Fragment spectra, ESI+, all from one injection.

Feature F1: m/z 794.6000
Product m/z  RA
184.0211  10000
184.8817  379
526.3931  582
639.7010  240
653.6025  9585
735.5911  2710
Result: Tentative composition C46H85NO7P+. A better scan would help confirm this. RT = 49.6 min

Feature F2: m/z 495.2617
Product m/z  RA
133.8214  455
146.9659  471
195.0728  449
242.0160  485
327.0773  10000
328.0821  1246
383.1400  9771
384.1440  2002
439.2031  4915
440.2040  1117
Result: Tentatively tris(4-tert-butylphenyl) phosphate, CC(C)(C)c1ccc(OP(=O)(Oc2ccc(C(C)(C)C)cc2)Oc2ccc(C(C)(C)C)cc2)cc1 or a related isomer (C30H39O4P, [M+H]+). Confidence 0.51. RT = 47.3 min.
Chance of each structure for C30H39O4P [M+H]+: 49% tris(4-tert-butylphenyl) phosphate, CC(C)(C)c1ccc(OP(=O)(Oc2ccc(C(C)(C)C)cc2)Oc2ccc(C(C)(C)C)cc2)cc1; 9% Tris(tert-butylphenyl) phosphate, CC(C)(C)c1ccccc1OP(=O)(Oc1ccccc1C(C)(C)C)Oc1ccccc1C(C)(C)C; 6% tris[4-(2-methylpropyl)phenyl] phosphate, CC(C)Cc1ccc(OP(=O)(Oc2ccc(CC(C)C)cc2)Oc2ccc(CC(C)C)cc2)cc1; 36% not listed

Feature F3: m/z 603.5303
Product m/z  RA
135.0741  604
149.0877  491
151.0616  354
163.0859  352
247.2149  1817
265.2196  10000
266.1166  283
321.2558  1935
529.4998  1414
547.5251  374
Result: Tentative composition C39H71O4+. A better scan would help confirm this. RT = 45.9 min

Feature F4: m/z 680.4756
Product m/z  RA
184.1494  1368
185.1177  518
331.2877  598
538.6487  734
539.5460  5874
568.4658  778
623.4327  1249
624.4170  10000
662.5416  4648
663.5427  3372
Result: Ion formula C42H67NO4P+; adduct and structure open. Another ion of the same compound would help confirm this. Much of the strong signal is not assigned to this ion. RT = 49.1 min

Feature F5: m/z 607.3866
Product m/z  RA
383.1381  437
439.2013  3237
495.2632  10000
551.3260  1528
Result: Precursor loses C4H8 to 551.3260. Likely formula C38H55O4P ([M+H]+, ion C38H56O4P+). Confidence 0.88. RT = 48.2 min.
Chance of each structure for C38H55O4P [M+H]+: 16% CC(C)(C)c1ccc(OP(=O)(Oc2ccc(C(C)(C)C)cc2C(C)(C)C)Oc2ccc(C(C)(C)C)cc2C(C)(C)C)cc1 (in silico); 4% (2-tert-butylphenyl) bis(2,4-ditert-butylphenyl) phosphate, CC(C)(C)c1ccc(OP(=O)(Oc2ccccc2C(C)(C)C)Oc2ccc(C(C)(C)C)cc2C(C)(C)C)c(C(C)(C)C)c1; 80% not listed

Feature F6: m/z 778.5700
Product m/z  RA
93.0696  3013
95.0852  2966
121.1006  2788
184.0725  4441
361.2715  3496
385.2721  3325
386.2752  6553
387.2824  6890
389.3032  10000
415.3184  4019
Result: Tentative composition C45H81NO7P+. Confidence 0.59. RT = 48.5 min

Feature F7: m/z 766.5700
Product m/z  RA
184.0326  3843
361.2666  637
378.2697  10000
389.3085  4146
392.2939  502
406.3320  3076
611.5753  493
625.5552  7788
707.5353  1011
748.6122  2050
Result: Ion formula C44H81NO7P+; adduct and structure open. RT = 50.2 min

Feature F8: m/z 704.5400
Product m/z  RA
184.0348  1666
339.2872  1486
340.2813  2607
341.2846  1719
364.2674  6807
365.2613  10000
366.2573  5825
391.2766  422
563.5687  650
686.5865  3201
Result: Tentative composition C42H74NO7+. A better scan would help confirm this. RT = 48.3 min

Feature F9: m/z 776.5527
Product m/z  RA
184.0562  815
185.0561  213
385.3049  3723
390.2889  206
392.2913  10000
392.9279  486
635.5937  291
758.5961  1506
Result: Tentative composition C45H79NO7P+. Class: Glycerophospholipids. Confidence 0.81. RT = 47.5 min

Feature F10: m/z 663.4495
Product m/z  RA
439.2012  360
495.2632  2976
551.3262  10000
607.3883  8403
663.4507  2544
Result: Precursor loses C4H8 to 607.3883. Tentatively Tris(2,4-di-tert-butylphenyl)phosphate, CC(C)(C)c1ccc(OP(=O)(Oc2ccc(C(C)(C)C)cc2C(C)(C)C)Oc2ccc(C(C)(C)C)cc2C(C)(C)C)c(C(C)(C)C)c1 (C42H63O4P, [M+H]+). Confidence 0.50. RT = 50.2 min.
Chance of each structure for C42H63O4P [M+H]+: 50% Tris(2,4-di-tert-butylphenyl)phosphate, CC(C)(C)c1ccc(OP(=O)(Oc2ccc(C(C)(C)C)cc2C(C)(C)C)Oc2ccc(C(C)(C)C)cc2C(C)(C)C)c(C(C)(C)C)c1; 50% not listed

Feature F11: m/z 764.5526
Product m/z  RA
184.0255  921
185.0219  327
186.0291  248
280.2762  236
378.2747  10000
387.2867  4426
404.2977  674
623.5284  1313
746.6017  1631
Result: Tentative composition C44H79NO7P+. RT = 46.9 min

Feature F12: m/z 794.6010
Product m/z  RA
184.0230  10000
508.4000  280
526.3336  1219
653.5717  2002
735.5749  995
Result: Tentative composition C46H85NO7P+. RT = 47.8 min

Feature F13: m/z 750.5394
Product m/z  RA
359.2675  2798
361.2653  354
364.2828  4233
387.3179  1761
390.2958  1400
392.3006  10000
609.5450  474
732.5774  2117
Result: Tentative composition C43H77NO7P+. A better scan would help confirm this. RT = 45.4 min

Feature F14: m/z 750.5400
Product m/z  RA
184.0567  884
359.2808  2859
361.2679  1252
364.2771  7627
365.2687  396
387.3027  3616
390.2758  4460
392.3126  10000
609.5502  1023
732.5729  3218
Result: Tentative composition C43H77NO7P+. A better scan would help confirm this. Confidence 0.73. RT = 46.5 min

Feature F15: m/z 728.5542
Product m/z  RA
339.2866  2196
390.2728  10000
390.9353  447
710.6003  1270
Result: Ion formula C41H79NO7P+; adduct and structure open. A better scan would help confirm this. Confidence 0.92. RT = 48.1 min

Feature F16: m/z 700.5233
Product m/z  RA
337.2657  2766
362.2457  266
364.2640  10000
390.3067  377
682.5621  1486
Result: Ion formula C39H75NO7P+; adduct and structure open. A better scan would help confirm this. RT = 44.7 min

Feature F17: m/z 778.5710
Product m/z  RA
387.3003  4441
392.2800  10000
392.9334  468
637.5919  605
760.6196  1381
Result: Tentative composition C45H81NO7P+. A better scan would help confirm this. RT = 49.5 min

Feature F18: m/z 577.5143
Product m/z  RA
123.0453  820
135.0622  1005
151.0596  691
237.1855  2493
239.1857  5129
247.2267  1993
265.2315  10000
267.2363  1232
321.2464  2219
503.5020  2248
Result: Tentative composition C37H69O4+. A better scan would help confirm this. RT = 45.7 min

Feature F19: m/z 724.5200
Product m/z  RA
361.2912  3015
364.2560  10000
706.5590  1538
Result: Tentative composition C41H75NO7P+. RT = 46.1 min

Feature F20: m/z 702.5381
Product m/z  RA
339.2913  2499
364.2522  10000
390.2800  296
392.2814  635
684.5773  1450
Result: Ion formula C39H77NO7P+; adduct and structure open. Class: Glycerophospholipids. A better scan would help confirm this. Confidence 0.95. RT = 50.0 min

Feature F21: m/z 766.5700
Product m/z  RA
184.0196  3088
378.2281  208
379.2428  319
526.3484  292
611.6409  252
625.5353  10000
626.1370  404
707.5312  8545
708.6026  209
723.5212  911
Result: Tentative composition C44H81NO7P+. RT = 47.3 min

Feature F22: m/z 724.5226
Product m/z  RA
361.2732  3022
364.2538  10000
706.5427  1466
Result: Ion formula C41H75NO7P+; adduct and structure open. RT = 45.0 min

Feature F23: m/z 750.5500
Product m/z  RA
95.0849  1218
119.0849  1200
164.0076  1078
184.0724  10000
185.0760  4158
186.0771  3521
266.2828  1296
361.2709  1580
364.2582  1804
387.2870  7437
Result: Small ions: 119.0849 C9H11+, 95.0849 C7H11+. RT = 48.5 min

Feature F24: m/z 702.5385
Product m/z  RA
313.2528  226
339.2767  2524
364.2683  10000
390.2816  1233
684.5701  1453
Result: Ion formula C39H77NO7P+; adduct and structure open. A better scan would help confirm this. RT = 47.9 min

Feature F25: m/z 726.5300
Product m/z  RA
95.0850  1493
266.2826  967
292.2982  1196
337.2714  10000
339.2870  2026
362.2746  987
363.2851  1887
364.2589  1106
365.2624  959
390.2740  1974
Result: Small ions: 95.0850 C7H11+. RT = 44.7 min

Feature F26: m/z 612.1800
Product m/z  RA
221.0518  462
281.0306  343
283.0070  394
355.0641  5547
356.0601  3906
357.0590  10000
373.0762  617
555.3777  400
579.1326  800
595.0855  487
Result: Likely siloxane background ion. A better scan would help confirm this. Confidence 0.93. RT = 47.4 min

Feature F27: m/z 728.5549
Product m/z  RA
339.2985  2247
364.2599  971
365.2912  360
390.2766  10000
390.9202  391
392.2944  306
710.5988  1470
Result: Probably PE 36:1, C41H80NO8P, as [M+H-H2O]+. Confidence 0.71. RT = 49.2 min

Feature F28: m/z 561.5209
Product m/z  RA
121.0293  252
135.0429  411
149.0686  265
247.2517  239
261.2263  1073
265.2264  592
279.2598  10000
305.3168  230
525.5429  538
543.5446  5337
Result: Tentative composition C37H69O3+. A better scan would help confirm this. Much of the strong signal is not assigned to this ion. RT = 48.6 min

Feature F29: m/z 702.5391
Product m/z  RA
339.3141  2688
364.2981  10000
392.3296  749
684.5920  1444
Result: Tentative composition C39H77NO7P+. Class: Glycerophospholipids. A better scan would help confirm this. Confidence 0.72. RT = 48.9 min

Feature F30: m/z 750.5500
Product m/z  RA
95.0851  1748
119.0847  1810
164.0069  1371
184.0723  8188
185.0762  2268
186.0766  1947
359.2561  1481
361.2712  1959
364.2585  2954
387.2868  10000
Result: Small ions: 119.0847 C9H11+, 95.0851 C7H11+. RT = 50.2 min

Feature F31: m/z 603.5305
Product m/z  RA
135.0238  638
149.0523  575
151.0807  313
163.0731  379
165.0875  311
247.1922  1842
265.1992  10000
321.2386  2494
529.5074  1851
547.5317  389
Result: Tentative composition C39H71O4+. Much of the strong signal is not assigned to this ion. RT = 44.9 min

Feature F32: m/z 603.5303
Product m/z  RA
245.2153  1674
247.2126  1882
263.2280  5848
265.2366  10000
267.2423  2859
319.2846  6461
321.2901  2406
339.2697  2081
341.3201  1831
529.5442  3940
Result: Tentative composition C39H71O4+. RT = 47.0 min

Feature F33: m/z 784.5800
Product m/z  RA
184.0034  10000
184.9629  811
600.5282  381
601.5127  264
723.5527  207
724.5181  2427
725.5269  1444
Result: Tentative composition C44H83NO8P+. A better scan would help confirm this. RT = 45.6 min

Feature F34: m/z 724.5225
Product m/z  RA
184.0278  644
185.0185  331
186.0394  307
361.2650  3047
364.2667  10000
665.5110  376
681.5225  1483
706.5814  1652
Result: Tentative composition C39H76NNaO7P+. A better scan would help confirm this. RT = 48.0 min

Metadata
Source: Homo sapiens
Acquired on: LTQ Orbitrap Velos
Preparation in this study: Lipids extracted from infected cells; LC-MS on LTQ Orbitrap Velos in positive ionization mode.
Run details: method: lipidomics, positive ionization, LTQ Orbitrap Velos; dose: MOI 5; treatment: icSARS-CoV infection; time: 48 h post-infection; material: cells; strain: 2B4
Project: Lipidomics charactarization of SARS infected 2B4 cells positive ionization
